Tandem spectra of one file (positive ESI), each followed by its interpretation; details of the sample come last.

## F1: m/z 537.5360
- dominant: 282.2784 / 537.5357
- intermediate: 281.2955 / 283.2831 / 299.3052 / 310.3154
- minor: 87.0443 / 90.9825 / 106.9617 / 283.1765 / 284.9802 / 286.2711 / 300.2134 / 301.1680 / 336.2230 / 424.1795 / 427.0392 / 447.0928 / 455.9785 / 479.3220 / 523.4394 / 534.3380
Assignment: Ion C34H69N2O2+, likely [M+H]+ of C34H68N2O2; structure open. Likely class: Fatty Acyls. Retention 10.5 min.
Chance of each structure for C34H68N2O2 [M+H]+: N-[2-(hexadecanoylamino)ethyl]hexadecanamide, CCCCCCCCCCCCCCCC(=O)NCCNC(=O)CCCCCCCCCCCCCCC 0.38 | 2-hexyl-N-[2-(2-hexyldecanoylamino)ethyl]decanamide, CCCCCCCCC(CCCCCC)C(=O)NCCNC(=O)C(CCCCCC)CCCCCCCC 0.04 | none of these 0.58
Peak formulas, by exact mass: 281.2955 C18H37N2+ | 282.2784 C18H36NO+ | 299.3052 C18H39N2O+ | 537.5357 C34H69N2O2+ precursor

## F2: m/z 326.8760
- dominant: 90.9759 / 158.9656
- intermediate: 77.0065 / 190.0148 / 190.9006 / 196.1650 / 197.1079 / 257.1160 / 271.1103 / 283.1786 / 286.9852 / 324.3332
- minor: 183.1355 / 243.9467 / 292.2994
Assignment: Reads as inorganic or metal-containing ion. Retention 10.1 min.

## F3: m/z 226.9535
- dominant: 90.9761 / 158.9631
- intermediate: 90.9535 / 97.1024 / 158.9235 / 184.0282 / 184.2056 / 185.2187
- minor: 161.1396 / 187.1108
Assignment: Likely salt cluster ion: C3H3O6Na4+. Retention 10.4 min.

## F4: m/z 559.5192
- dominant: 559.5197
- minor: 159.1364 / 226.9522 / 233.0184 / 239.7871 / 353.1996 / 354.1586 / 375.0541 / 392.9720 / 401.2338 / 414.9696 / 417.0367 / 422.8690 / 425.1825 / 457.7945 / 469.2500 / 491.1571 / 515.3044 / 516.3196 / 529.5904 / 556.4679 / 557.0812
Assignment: Tentative composition C34H68N2NaO2+. Another ion of the same compound would help confirm this. Retention 10.5 min.

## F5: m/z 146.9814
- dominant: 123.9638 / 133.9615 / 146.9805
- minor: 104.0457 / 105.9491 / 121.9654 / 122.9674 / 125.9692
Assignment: Reads as inorganic or metal-containing ion. Retention 10.3 min.

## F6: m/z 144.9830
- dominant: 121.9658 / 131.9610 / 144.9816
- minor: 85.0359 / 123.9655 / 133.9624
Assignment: Reads as inorganic or metal-containing ion. Retention 10.3 min.

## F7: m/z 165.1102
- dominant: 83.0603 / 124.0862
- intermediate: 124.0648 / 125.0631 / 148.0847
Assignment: Fragments with one fitting formula: 83.0603 C4H7N2+. No confident formula. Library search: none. Retention 10.4 min.

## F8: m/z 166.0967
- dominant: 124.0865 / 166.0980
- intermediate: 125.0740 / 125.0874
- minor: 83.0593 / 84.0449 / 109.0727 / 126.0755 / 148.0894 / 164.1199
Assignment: Ion C8H12N3O+, likely [M+H]+ of C8H11N3O; structure open. Retention 10.2 min.
Chance of each structure for C8H11N3O [M+H]+: CC(=O)Nc1ccc(C)c(N)n1 (in silico) 0.08 | CC(=O)Nc1cc(C)cc(N)n1 (in silico) 0.04 | CC(=O)Nc1nc(N)ccc1C (in silico) 0.03 | none of these 0.85
Peak formulas, by exact mass: 83.0593 C4H7N2+ (loss of C4H5NO) | 84.0449 C4H6NO+ (loss of C4H6N2) | 124.0865 C6H10N3+ (loss of C2H2O) | 166.0980 C8H12N3O+ precursor

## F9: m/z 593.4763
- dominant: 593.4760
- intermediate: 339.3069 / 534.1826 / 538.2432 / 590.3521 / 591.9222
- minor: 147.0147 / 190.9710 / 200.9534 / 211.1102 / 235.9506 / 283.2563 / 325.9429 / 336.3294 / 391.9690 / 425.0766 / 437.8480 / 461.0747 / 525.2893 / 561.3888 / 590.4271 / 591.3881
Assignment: Tentative composition C36H65O6+. This scan alone may not settle the call. Retention 10.2 min.

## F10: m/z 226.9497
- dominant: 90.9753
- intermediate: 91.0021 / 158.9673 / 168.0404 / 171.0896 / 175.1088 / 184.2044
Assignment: Likely salt cluster ion: C3H3O6Na4+. This scan alone may not settle the call. Retention 10.3 min.

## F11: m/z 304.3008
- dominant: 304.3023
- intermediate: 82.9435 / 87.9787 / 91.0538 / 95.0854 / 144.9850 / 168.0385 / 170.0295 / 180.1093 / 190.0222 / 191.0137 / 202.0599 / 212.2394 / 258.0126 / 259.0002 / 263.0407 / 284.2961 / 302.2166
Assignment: Fragments with one fitting formula: 95.0854 C7H11+, 91.0538 C7H7+. Often a marker: 91.0538 (benzyl or tropylium); isomers are possible. No confident formula. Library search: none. Retention 10.1 min.

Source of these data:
Organism or sample type: Homo sapiens
Mass spectrometer: maXis
Study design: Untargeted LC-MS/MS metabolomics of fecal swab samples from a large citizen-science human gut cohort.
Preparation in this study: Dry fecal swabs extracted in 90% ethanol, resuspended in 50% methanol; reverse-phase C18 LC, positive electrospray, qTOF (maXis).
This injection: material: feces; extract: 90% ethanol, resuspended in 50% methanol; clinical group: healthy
Dataset: AmericanGut3K dataset
